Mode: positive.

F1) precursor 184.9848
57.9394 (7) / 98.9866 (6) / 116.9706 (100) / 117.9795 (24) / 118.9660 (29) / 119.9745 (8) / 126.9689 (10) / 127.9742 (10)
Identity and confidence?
Likely inorganic or metal-containing ion. tR 659 s.

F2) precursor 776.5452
98.0601 (11) "C5H8NO+" / 306.2791 (6) "C20H36NO+" / 311.2574 (11) "C19H35O3+" / 313.2741 (57) "C19H37O3+" / 314.2762 (12) / 334.2738 (26) "C21H36NO2+" / 335.2761 (8) / 336.2900 (11) "C21H38NO2+" /
366.3000 (100) "C22H40NO3+" / 367.3034 (27) / 368.3147 (30) "C22H42NO3+" / 369.3187 (5) / 384.3164 (9) / 776.5440 (19) "C41H79NO10P+ precursor"
Identity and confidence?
[M+H]+ of C41H78NO10P; a weak lead is CCCCCCCCCC=CCCCCCCCC(=O)NC(COP(=O)(O)OCC(O)COC(=O)CCCCCCCCCCCCCCC)C(=O)O or something close to it. Likely class: Glycerophospholipids. tR 577 s.
Structure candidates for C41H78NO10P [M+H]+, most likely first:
CCCCCCCCCC=CCCCCCCCC(=O)NC(COP(=O)(O)OCC(O)COC(=O)CCCCCCCCCCCCCCC)C(=O)O: 55%
other: 45%

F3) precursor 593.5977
282.2780 (3) / 309.3276 (16) "C20H41N2+" / 310.3113 (100) "C20H40NO+" / 311.3141 (21) / 327.3384 (28) "C20H43N2O+" / 328.3393 (7) / 338.3430 (5) "C22H44NO+" / 593.6008 (8) "C38H77N2O2+ precursor"
Identity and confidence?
Likely CCCCCCCCCCCCCCCCCC(=O)NCCNC(=O)CCCCCCCCCCCCCCCCC or a close isomer (C38H76N2O2, [M+H]+). Likely class: Fatty Acyls. tR 690 s.
Structure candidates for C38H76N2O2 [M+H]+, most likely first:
CCCCCCCCCCCCCCCCCC(=O)NCCNC(=O)CCCCCCCCCCCCCCCCC: 75%
other: 25%

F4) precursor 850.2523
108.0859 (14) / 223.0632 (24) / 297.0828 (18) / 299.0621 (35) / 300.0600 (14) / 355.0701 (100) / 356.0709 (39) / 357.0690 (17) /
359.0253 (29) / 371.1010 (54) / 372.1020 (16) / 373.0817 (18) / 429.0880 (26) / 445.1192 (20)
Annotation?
Likely siloxane background ion. tR 628 s.

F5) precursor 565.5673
281.2943 (19) "C18H37N2+" / 282.2799 (97) "C18H36NO+" / 283.2807 (16) / 284.2873 (3) / 299.3050 (23) "C18H39N2O+" / 300.3080 (9) / 309.3266 (13) "C20H41N2+" / 310.3112 (100) "C20H40NO+" /
311.3137 (21) / 312.3170 (3) / 327.3376 (29) "C20H43N2O+" / 328.3412 (7) / 451.3770 (3) / 565.5684 (12) "C36H73N2O2+ precursor"
Which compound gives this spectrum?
Likely N-[2-(hexadecanoylamino)ethyl]octadecanamide, CCCCCCCCCCCCCCCCCC(=O)NCCNC(=O)CCCCCCCCCCCCCCC or a close isomer (C36H72N2O2, [M+H]+). Likely class: Fatty Acyls. tR 556 s.
Structure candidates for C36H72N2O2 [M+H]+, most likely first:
N-[2-(hexadecanoylamino)ethyl]octadecanamide, CCCCCCCCCCCCCCCCCC(=O)NCCNC(=O)CCCCCCCCCCCCCCC: 73%
other: 27%

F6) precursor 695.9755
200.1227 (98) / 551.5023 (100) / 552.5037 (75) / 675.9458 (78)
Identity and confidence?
Likely inorganic or metal-containing ion. tR 569 s.

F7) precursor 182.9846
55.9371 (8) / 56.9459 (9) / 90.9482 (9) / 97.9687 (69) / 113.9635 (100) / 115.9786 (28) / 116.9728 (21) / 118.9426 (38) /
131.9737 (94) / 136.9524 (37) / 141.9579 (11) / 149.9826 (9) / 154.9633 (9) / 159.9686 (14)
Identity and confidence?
Likely inorganic or metal-containing ion. tR 748 s.

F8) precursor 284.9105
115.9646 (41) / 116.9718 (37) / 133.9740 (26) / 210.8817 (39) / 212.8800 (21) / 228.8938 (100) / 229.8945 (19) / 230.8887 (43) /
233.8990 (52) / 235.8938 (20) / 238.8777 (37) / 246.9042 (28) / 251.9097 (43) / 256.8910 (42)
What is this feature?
Likely inorganic or metal-containing ion. tR 621 s.

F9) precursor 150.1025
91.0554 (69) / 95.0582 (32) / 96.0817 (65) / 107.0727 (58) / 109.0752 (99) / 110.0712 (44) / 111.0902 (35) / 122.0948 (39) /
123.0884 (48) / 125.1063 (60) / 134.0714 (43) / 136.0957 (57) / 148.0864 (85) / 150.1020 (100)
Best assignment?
Ion formula probably C8H12N3+. A better scan would help confirm this. tR 732 s.

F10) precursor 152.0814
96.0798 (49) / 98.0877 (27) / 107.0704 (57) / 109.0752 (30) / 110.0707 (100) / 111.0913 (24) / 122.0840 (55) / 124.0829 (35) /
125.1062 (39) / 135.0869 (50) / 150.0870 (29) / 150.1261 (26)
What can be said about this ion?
The ion is C7H10N3O+. tR 728 s.

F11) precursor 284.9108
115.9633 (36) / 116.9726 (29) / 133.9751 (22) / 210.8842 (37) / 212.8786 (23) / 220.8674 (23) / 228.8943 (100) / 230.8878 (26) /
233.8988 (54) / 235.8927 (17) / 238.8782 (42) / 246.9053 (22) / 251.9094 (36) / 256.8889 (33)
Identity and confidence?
Likely inorganic or metal-containing ion. tR 720 s.

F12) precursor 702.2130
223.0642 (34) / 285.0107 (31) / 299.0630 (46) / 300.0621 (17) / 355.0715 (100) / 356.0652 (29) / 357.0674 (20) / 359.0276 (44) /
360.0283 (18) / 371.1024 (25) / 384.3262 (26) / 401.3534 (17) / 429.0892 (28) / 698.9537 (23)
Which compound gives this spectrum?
Likely siloxane background ion. tR 573 s.

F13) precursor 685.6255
105.0691 (7) "C8H9+" / 355.2971 (11) / 384.3253 (69) "C26H42NO+" / 385.3267 (15) / 386.3411 (100) "C26H44NO+" / 387.3459 (32) / 388.3501 (5) / 401.3513 (23) "C26H45N2O+" /
402.3590 (5) / 403.3687 (24) "C26H47N2O+" / 404.3628 (5) / 513.2584 (4) / 667.6141 (18) "C44H79N2O2+ (H2O lost)" / 668.6174 (14) "C44H80N2O2+•"
What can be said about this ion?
Ion formula probably C44H81N2O3+. tR 634 s.
Structure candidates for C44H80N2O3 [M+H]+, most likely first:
CCCCCCCCCCCCCCCCCC(=O)NCc1cccc(CNC(=O)CCCCCCCCCCC(O)CCCCCC)c1: 26%
other: 74%

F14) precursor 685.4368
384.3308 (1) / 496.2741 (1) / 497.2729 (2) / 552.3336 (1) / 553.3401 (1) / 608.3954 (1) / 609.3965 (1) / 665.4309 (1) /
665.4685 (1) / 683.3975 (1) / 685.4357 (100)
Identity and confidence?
Ion formula probably C42H63NaO4P+. This ion alone may not settle the call. tR 679 s.

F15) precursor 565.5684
281.2965 (8) "C18H37N2+" / 282.2789 (100) "C18H36NO+" / 283.2850 (15) / 299.3050 (36) "C18H39N2O+" / 300.3118 (5) / 309.3255 (19) "C20H41N2+" / 310.3118 (92) "C20H40NO+" / 311.3126 (23) /
327.3363 (27) "C20H43N2O+" / 328.3424 (5) / 563.3774 (7) / 565.5755 (8)
What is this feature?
Likely N-[2-(hexadecanoylamino)ethyl]octadecanamide, CCCCCCCCCCCCCCCCCC(=O)NCCNC(=O)CCCCCCCCCCCCCCC or a close isomer (C36H72N2O2, [M+H]+). Likely class: Fatty Acyls. tR 587 s.
Structure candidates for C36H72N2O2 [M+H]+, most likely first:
N-[2-(hexadecanoylamino)ethyl]octadecanamide, CCCCCCCCCCCCCCCCCC(=O)NCCNC(=O)CCCCCCCCCCCCCCC: 73%
other: 27%

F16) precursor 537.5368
281.2953 (14) "C18H37N2+" / 282.2792 (100) "C18H36NO+" / 283.2826 (21) / 284.2860 (2) / 299.3059 (22) "C18H39N2O+" / 300.3078 (5) / 336.8022 (2) / 381.7997 (3) /
537.5356 (3) "C34H69N2O2+ precursor"
What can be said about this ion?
[M+H]+ of C34H68N2O2; a weak lead is N-[2-(hexadecanoylamino)ethyl]hexadecanamide, CCCCCCCCCCCCCCCC(=O)NCCNC(=O)CCCCCCCCCCCCCCC or something close to it. Likely class: Fatty Acyls. tR 678 s.
Structure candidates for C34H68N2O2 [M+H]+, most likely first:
N-[2-(hexadecanoylamino)ethyl]hexadecanamide, CCCCCCCCCCCCCCCC(=O)NCCNC(=O)CCCCCCCCCCCCCCC: 68%
other: 32%

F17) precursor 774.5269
98.0609 (12) "C5H8NO+" / 222.1585 (3) / 306.2752 (4) / 311.2588 (39) "C19H35O3+" / 312.2610 (13) / 334.2271 (3) / 334.2739 (22) "C21H36NO2+" / 335.2769 (6) /
366.3022 (100) "C22H40NO3+" / 367.3047 (22) / 368.3029 (6) / 384.3094 (7) "C22H42NO4+" / 464.2685 (3) / 774.5291 (16) "C41H77NO10P+ precursor"
Which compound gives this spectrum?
Likely CCCCCCC=CCCCCCCCC(=O)OCC(O)COP(=O)(O)OCC(NC(=O)CCCCCCCC=CCCCCCCCCC)C(=O)O or a close isomer (C41H76NO10P, [M+H]+). tR 549 s.
Structure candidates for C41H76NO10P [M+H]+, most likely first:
CCCCCCC=CCCCCCCCC(=O)OCC(O)COP(=O)(O)OCC(NC(=O)CCCCCCCC=CCCCCCCCCC)C(=O)O: 72%
other: 28%

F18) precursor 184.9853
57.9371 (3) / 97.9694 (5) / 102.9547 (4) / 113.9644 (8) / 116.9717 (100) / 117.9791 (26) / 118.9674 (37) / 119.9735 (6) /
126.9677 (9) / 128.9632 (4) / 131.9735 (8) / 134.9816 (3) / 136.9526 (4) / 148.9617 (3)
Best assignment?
Likely inorganic or metal-containing ion. tR 734 s.

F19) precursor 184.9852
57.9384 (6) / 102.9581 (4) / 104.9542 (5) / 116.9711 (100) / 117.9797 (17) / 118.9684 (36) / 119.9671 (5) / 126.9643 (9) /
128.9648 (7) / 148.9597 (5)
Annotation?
Likely inorganic or metal-containing ion. tR 698 s.

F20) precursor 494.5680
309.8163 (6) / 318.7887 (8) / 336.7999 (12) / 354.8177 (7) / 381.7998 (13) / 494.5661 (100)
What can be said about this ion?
Likely inorganic or metal-containing ion. tR 598 s.

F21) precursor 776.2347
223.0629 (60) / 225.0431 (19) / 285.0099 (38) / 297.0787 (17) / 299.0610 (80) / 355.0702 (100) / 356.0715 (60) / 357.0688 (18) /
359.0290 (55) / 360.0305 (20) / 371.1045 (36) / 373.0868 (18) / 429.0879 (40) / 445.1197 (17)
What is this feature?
Likely siloxane background ion. tR 602 s.

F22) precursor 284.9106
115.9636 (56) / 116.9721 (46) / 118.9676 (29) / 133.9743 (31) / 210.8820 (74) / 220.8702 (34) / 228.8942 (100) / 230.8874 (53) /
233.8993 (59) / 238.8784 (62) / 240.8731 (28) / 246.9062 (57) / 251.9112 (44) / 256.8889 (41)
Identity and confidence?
Likely inorganic or metal-containing ion. tR 689 s.

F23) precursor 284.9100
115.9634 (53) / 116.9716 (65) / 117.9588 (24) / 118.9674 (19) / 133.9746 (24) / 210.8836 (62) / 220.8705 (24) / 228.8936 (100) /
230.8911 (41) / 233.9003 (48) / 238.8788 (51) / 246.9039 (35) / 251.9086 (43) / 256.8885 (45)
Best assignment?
Likely inorganic or metal-containing ion. tR 654 s.

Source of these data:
Organism or sample type: Leptospira
Mass spectrometer: maXis
This injection: medium: medium with vitamin B12; strain: V10; method: C18 LC-MS/MS positive mode, maXis
Data set: Leptospira-media-test
Accession: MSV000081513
